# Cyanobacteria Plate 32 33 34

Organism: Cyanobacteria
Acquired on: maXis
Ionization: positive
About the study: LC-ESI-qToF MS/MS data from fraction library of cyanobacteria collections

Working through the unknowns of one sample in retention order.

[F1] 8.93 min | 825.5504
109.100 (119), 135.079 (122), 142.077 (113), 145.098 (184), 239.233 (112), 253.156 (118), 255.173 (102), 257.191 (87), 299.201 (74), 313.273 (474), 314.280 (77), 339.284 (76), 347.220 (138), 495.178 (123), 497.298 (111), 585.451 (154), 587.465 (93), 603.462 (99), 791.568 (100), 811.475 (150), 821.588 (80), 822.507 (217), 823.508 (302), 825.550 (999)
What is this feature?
A weak lead: PI 33:0, C42H81O13P, [M+H]+.

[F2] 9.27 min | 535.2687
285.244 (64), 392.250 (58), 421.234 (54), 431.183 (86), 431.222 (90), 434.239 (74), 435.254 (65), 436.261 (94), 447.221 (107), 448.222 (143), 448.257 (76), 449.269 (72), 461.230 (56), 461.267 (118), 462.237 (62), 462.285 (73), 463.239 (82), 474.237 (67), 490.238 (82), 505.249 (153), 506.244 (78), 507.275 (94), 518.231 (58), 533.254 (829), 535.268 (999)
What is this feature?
Precursor loses CO to 507.275, C2H2O3 to 461.267. No formula scored well. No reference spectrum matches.

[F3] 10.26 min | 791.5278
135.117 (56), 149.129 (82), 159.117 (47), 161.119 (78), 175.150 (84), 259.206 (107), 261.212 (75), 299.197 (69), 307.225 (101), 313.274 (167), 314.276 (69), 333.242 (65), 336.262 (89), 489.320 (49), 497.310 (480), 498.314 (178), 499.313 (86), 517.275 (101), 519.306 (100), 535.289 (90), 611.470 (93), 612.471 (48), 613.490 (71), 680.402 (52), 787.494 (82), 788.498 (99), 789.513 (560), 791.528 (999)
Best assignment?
Small ions: 159.117 C12H15+, 135.117 C10H15+. No formula scored well. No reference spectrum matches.
